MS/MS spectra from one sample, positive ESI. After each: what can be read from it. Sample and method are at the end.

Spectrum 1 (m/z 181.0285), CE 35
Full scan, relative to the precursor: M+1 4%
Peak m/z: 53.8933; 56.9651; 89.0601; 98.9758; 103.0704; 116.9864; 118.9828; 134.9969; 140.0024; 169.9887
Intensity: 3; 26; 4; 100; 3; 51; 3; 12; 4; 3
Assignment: Reads as inorganic or metal-containing ion. It comes off at 14.0 min.

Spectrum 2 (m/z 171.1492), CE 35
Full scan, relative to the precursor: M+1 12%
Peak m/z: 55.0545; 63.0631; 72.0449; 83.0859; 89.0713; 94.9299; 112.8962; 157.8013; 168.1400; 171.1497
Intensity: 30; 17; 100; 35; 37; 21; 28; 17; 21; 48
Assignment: Tentatively 3-Cyclohexyl-1,1-dimethylurea, CN(C)C(=O)NC1CCCCC1 (C9H18N2O, [M+H]+). It comes off at 14.0 min.
Fragment ions: 55.0545 = C4H7+ loss of C5H12N2O; 72.0449 = C3H6NO+ loss of C6H13N; 83.0859 = C6H11+ loss of C3H8N2O; 89.0713 = C3H9N2O+ loss of C6H10; 171.1497 = C9H19N2O+ precursor
Structure candidates for C9H18N2O [M+H]+, most likely first: 3-Cyclohexyl-1,1-dimethylurea, CN(C)C(=O)NC1CCCCC1 (0.59); N,N,4,4,6-pentamethyl-5,6-dihydro-1,3-oxazin-2-amine, CC1CC(C)(C)N=C(N(C)C)O1 (0.05); something else (0.36)

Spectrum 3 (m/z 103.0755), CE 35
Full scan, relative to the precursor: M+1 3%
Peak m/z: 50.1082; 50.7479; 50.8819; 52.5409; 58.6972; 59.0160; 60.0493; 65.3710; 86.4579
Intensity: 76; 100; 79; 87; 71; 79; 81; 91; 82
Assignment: Composition C5H11O2+; not identified further. This scan alone may not settle the call. Much of the strong signal is not assigned to this ion. It comes off at 14.0 min.

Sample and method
Sample origin: Vibrio cholerae
Instrument: Thermo Fusion Orbitrap
Strain: N16961 background
Material: bacterial cells
Method: hilic pos
Run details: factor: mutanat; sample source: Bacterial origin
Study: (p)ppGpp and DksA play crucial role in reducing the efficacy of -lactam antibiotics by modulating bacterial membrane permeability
